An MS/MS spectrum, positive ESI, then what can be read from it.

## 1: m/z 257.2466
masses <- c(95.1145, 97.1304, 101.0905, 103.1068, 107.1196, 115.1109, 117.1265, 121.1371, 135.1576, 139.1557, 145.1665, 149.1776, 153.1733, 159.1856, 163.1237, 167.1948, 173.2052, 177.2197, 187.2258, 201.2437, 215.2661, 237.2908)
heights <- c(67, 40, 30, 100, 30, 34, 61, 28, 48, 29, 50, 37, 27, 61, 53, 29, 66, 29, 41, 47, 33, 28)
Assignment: Best ion formula, uncertain: C16H33O2+. This scan alone may not settle the call. Much of the strong signal is not assigned to this ion. Eluted at 7.7 min.

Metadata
Organism: Homo sapiens
Instrument: maXis
Material: skin swab
Project: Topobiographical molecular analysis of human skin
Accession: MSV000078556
